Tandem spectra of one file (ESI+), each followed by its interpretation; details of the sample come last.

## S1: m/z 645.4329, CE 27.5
151.0716 | 11
195.0994 | 100 C9H16NaO3+
225.1091 | 22 C10H18NaO4+
235.1304 | 59 C12H20NaO3+
236.1386 | 13
265.1407 | 90 C13H22NaO4+
275.1615 | 54 C15H24NaO3+
276.1693 | 48
333.2035 | 85 C18H30NaO4+
335.2179 | 74
645.4355 | 47 C36H62NaO8+ (precursor)
Result: Tentative composition C36H62NaO8+.

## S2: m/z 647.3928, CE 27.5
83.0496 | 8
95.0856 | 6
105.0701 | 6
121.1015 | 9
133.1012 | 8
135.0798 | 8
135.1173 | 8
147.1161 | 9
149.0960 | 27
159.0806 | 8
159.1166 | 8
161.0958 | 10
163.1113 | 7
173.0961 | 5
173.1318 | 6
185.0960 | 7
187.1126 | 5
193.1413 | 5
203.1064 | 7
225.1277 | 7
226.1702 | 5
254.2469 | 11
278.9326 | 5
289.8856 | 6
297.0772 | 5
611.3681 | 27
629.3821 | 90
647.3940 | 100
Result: Precursor loses H2O to 629.3821. Candidate ion formulas, none certain: C39H50F3N4O+ 0.67. Top candidate: [M+H]+ of C39H49F3N4O. If C39H50F3N4O+: main product ions: 629.3821 C39H48F3N4+, 225.1277 C16H17O+, 187.1126 C13H15O+, 185.0960 C13H13O+, 173.1318 C13H17+, 173.0961 C12H13O+, 163.1113 C11H15O+, 161.0958 C11H13O+, 159.1166 C12H15+, 159.0806 C11H11O+, 149.0960 C10H13O+, 147.1161 C11H15+, 135.0798 C9H11O+, 133.1012 C10H13+, 95.0856 C7H11+, 83.0496 C5H7O+. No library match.

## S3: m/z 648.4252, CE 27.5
95.0860 | 5 C7H11+
107.0860 | 6 C8H11+
109.0650 | 5 C7H9O+
109.1014 | 6 C8H13+
123.1172 | 5 C9H15+
134.0627 | 5
135.0798 | 8 C9H11O+
147.1168 | 7 C11H15+
149.0957 | 6 C10H13O+
161.0961 | 6 C11H13O+
163.1116 | 5 C11H15O+
171.1166 | 5 C13H15+
173.1324 | 9 C13H17+
175.1115 | 9 C12H15O+
189.1275 | 9 C13H17O+
199.1123 | 7 C14H15O+
212.8978 | 5
279.2120 | 5 C21H27+
307.2050 | 19 C22H27O+
325.2172 | 32 C22H29O2+
436.1298 | 5
474.3346 | 5
512.2333 | 5
571.3765 | 6 C38H51O4+ (C2H7NO2 lost)
577.3688 | 6 C40H49O3+ (H9NO3 lost)
595.3691 | 7
613.3887 | 100 C40H53O5+ (H2O + NH3 lost)
631.4017 | 65 C40H55O6+ (NH3 lost)
Result: Tentative composition C40H58NO6+.

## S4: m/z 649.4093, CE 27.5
109.1015 | 5 C8H13+
121.1013 | 4 C9H13+
131.0857 | 5 C10H11+
133.1013 | 6 C10H13+
135.0804 | 5 C9H11O+
145.1011 | 5 C11H13+
147.1165 | 4 C11H15+
149.0964 | 6 C10H13O+
159.1168 | 11 C12H15+
161.0961 | 6 C11H13O+
161.1330 | 5 C12H17+
163.1116 | 21 C11H15O+
173.0959 | 14 C12H13O+
173.1329 | 4 C13H17+
184.0730 | 10 C9H12O4+•
189.1275 | 29 C13H17O+
215.1433 | 5 C15H19O+
255.1736 | 12 C18H23O+
269.1892 | 4 C19H25O+
295.2058 | 27 C21H27O+
313.2140 | 18
323.2002 | 5 C22H27O2+
325.2159 | 5 C22H29O2+
341.2116 | 14 C22H29O3+
595.3756 | 5
613.3844 | 17
631.4000 | 47 C40H55O6+ (H2O lost)
649.4095 | 100 C40H57O7+ (precursor)
Result: Tentative composition C40H57O7+.
Structure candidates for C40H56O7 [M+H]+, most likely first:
21% CC1=CC2C(=C(C)CC3C4OC(=O)C23CC(=O)CC(C)CCC=C(C)CC(=O)C4C(C)C)CCC2=CCCC(C)(OC2=O)C(O)CC1
79% none of these

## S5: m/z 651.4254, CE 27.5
81.0704 | 4 C6H9+
95.0859 | 4 C7H11+
107.0861 | 7 C8H11+
121.1018 | 5 C9H13+
133.1014 | 4 C10H13+
135.1169 | 5 C10H15+
145.1013 | 5 C11H13+
147.1168 | 5 C11H15+
159.1168 | 5 C12H15+
161.1324 | 5 C12H17+
163.1114 | 7 C11H15O+
173.0968 | 6 C12H13O+
173.1327 | 18 C13H17+
175.1121 | 7 C12H15O+
177.1264 | 5
213.1275 | 4 C15H17O+
215.1424 | 4 C15H19O+
227.1762 | 5
239.1431 | 5 C17H19O+
253.1591 | 6 C18H21O+
269.2255 | 5 C20H29+
307.2053 | 17 C22H27O+
325.2165 | 23 C22H29O2+
343.2265 | 7 C22H31O3+
597.3912 | 14
615.4026 | 31 C40H55O5+ (2 H2O lost)
633.4153 | 50 C40H57O6+ (H2O lost)
651.4267 | 100 C40H59O7+ (precursor)
Result: C40H59O7+; most likely C40H58O7 as [M+H]+. No structure assigned.

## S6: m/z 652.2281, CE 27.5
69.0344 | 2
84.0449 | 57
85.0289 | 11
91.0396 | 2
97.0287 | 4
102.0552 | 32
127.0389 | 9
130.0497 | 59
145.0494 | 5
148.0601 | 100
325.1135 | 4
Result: By mass alone: 130.0497 C5H8NO3+, 127.0389 C6H7O3+, 102.0552 C4H8NO2+, 85.0289 C4H5O2+, 84.0449 C4H6NO+. No formula scored well. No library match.

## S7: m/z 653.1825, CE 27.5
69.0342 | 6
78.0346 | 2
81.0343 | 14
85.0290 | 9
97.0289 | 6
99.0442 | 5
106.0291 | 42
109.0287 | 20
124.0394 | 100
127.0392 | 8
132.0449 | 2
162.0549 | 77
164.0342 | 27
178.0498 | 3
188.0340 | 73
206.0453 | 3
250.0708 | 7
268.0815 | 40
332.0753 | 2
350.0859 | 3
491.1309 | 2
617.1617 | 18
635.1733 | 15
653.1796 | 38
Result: Precursor loses H2O to 635.1733, 2 H2O to 617.1617. Candidate ion formulas, none certain: C28H33N2O16+ 0.82. If C28H33N2O16+: main product ions: 635.1733 C28H31N2O15+, 617.1617 C28H29N2O14+, 268.0815 C12H14NO6+, 250.0708 C12H12NO5+, 188.0340 C10H6NO3+, 164.0342 C8H6NO3+, 162.0549 C9H8NO2+, 127.0392 C6H7O3+, 124.0394 C6H6NO2+, 109.0287 C6H5O2+, 106.0291 C6H4NO+, 99.0442 C5H7O2+, 97.0289 C5H5O2+, 85.0290 C4H5O2+, 81.0343 C5H5O+, 69.0342 C4H5O+. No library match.

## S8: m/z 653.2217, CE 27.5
81.0341 | 6 C5H5O+
109.0285 | 2
111.0440 | 2
114.0914 | 6
137.0596 | 49 C8H9O2+
151.0388 | 100 C8H7O3+
161.0596 | 7 C10H9O2+
169.0494 | 7 C8H9O4+
175.0747 | 11 C11H11O2+
187.0750 | 2
199.0744 | 2
219.0796 | 2
251.1065 | 9 C17H15O2+
259.0765 | 2
279.1014 | 3
291.1013 | 5 C19H15O3+
295.0812 | 6 C14H15O7+
311.1286 | 9 C19H19O4+
313.0909 | 7 C14H17O8+
323.1273 | 7 C20H19O4+
Result: Tentative composition C34H37O13+.

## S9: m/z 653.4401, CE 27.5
81.0704 | 7 C6H9+
93.0705 | 7 C7H9+
105.0706 | 6 C8H9+
107.0855 | 9 C8H11+
121.1009 | 17 C9H13+
133.1013 | 25 C10H13+
135.0798 | 6 C9H11O+
145.1010 | 9 C11H13+
147.1167 | 8 C11H15+
159.1161 | 16 C12H15+
163.1110 | 9 C11H15O+
173.0959 | 7 C12H13O+
173.1322 | 10 C13H17+
175.1478 | 9 C13H19+
189.1272 | 7 C13H17O+
201.1272 | 10 C14H17O+
227.1422 | 6
229.1592 | 6 C16H21O+
279.2118 | 7 C21H27+
283.2045 | 8
297.2197 | 9
307.2037 | 22
325.2156 | 28 C22H29O2+
343.2270 | 18 C22H31O3+
599.4084 | 9 C40H55O4+ (3 H2O lost)
617.4190 | 66 C40H57O5+ (2 H2O lost)
635.4284 | 32 C40H59O6+ (H2O lost)
653.4415 | 100 C40H61O7+ (precursor)
Result: Tentative composition C40H61O7+.

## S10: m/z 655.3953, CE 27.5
54.9960 | 1
60.0589 | 2
97.8945 | 1
105.0039 | 2
149.1533 | 2
339.1922 | 44 C20H28NaO3+
655.3945 | 100 C40H56NaO6+ (precursor)
Result: Tentative composition C40H56NaO6+.

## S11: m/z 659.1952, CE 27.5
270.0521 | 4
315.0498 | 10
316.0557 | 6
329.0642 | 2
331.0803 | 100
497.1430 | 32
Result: Precursor loses C6H10O5 to 497.1430. Candidate ion formulas, none certain: C30H36NaO15+ 0.15; C24H39N2O17S+ 0.10. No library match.

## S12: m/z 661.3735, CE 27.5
64.0589 | 3
71.0134 | 3 C3H3O2+
91.0549 | 3 C7H7+
107.0856 | 3 C8H11+
109.1016 | 6 C8H13+
119.0857 | 3 C9H11+
121.1012 | 5 C9H13+
147.0806 | 4 C10H11O+
149.0963 | 5 C10H13O+
159.0815 | 4 C11H11O+
161.0954 | 3 C11H13O+
161.1325 | 13 C12H17+
165.0903 | 4 C10H13O2+
173.0964 | 4 C12H13O+
185.0964 | 4 C13H13O+
187.0744 | 4
187.1123 | 4 C13H15O+
189.1266 | 3 C13H17O+
201.0903 | 3 C13H13O2+
224.1559 | 5 C17H20+•
225.1268 | 3 C16H17O+
241.1586 | 4 C17H21O+
277.1564 | 3
541.9131 | 3
557.3309 | 3
597.3480 | 5
643.3622 | 18 C40H51O7+ (H2O lost)
661.3715 | 100 C40H53O8+ (precursor)
Result: Tentative composition C40H53O8+.
Structure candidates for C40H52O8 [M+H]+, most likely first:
39% CC(=CC1CC(C)=CC(=O)O1)CCCC1CCC(CCCC(C)=CC2CC(C)=CC(=O)O2)(C2=CC(=O)C(C)(C)O2)C2=C1OC(C)(C)C2=O
61% none of these

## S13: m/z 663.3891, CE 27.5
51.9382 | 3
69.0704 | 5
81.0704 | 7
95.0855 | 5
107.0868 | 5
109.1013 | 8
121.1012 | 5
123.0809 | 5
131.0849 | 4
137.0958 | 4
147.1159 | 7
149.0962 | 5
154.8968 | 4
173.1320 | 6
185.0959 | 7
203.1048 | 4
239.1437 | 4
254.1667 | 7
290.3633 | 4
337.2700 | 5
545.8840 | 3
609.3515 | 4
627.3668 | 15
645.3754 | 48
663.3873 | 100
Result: By mass alone: 173.1320 C13H17+, 149.0962 C10H13O+, 123.0809 C8H11O+, 121.1012 C9H13+, 109.1013 C8H13+, 95.0855 C7H11+, 81.0704 C6H9+, 69.0704 C5H9+. No formula scored well. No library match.

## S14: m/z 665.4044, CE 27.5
81.0706 | 2 C6H9+
83.0497 | 3 C5H7O+
95.0862 | 3 C7H11+
105.0708 | 7 C8H9+
107.0860 | 3 C8H11+
109.1013 | 2 C8H13+
119.0859 | 5 C9H11+
121.0648 | 2 C8H9O+
121.1015 | 7 C9H13+
133.1015 | 7 C10H13+
135.0807 | 7 C9H11O+
147.0810 | 2 C10H11O+
147.1173 | 2 C11H15+
149.0964 | 6 C10H13O+
159.1169 | 6 C12H15+
161.1333 | 6 C12H17+
163.1119 | 5 C11H15O+
165.0913 | 2 C10H13O2+
171.1171 | 3 C13H15+
173.0966 | 6 C12H13O+
173.1328 | 2 C13H17+
175.1125 | 3 C12H15O+
189.1275 | 3 C13H17O+
205.1228 | 2 C13H17O2+
241.1583 | 3 C17H21O+
629.3846 | 6 C40H53O6+ (2 H2O lost)
647.3926 | 9 C40H55O7+ (H2O lost)
665.4048 | 100 C40H57O8+ (precursor)
Result: Tentative composition C40H57O8+.

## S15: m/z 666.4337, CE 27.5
60.0815 | 5 C3H10N+
86.0969 | 24 C5H12N+
124.9998 | 11 C2H6O4P+
184.0731 | 100 C5H15NO4P+
666.4332 | 28 C33H65NO10P+ (precursor)
Result: A weak lead: PC 25:1;O2, C33H64NO10P, [M+H]+.

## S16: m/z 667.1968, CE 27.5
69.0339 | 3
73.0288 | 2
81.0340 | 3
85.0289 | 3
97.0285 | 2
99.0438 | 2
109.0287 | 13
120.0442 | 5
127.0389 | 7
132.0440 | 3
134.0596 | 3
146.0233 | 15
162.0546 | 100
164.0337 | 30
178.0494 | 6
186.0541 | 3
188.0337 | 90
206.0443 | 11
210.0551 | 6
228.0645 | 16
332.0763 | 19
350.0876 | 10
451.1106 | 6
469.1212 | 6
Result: By mass alone: 127.0389 C6H7O3+, 109.0287 C6H5O2+. No formula scored well. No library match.

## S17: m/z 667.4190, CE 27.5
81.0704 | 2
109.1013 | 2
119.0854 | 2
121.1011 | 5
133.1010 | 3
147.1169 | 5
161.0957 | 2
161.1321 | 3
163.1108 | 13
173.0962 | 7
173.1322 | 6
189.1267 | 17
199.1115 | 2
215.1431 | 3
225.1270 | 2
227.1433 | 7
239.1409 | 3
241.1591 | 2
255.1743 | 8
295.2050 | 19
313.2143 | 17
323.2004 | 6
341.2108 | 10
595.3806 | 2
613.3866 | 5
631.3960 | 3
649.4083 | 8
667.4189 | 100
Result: Precursor loses H2O to 649.4083, 3 H2O to 613.3866. By mass alone: 173.1322 C13H17+, 161.1321 C12H17+, 147.1169 C11H15+, 133.1010 C10H13+, 121.1011 C9H13+, 119.0854 C9H11+, 109.1013 C8H13+, 81.0704 C6H9+. No formula scored well. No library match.

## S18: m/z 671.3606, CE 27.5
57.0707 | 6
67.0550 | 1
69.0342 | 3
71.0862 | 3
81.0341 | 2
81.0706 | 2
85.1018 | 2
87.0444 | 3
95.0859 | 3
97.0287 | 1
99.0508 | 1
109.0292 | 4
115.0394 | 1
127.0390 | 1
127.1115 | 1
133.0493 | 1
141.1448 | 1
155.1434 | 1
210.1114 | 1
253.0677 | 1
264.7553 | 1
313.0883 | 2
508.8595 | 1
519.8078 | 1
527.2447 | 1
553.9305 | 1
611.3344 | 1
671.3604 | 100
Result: By mass alone: 155.1434 C10H19O+, 127.0390 C6H7O3+, 115.0394 C5H7O3+, 109.0292 C6H5O2+, 97.0287 C5H5O2+, 95.0859 C7H11+, 87.0444 C4H7O2+, 85.1018 C6H13+, 81.0706 C6H9+, 81.0341 C5H5O+, 71.0862 C5H11+, 69.0342 C4H5O+, 67.0550 C5H7+. No formula scored well. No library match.

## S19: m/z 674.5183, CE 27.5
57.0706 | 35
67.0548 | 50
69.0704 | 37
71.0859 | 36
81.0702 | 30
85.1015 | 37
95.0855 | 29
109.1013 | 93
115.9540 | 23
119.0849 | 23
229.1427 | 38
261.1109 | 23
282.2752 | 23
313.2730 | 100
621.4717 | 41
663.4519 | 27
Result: Candidate ion formulas, none certain: C37H72NO9+ 0.67. If C37H72NO9+: fragments: 621.4717 C37H65O7+, 313.2730 C19H37O3+, 229.1427 C12H21O4+, 119.0849 C9H11+, 109.1013 C8H13+, 95.0855 C7H11+, 85.1015 C6H13+, 81.0702 C6H9+, 71.0859 C5H11+, 69.0704 C5H9+, 67.0548 C5H7+, 57.0706 C4H9+. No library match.

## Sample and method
Species named by the depositors: Oryza sativa
MS platform: Q Exactive
Project: Reference metabolome of Oryza sativa, several tissues, redundant spectra removed
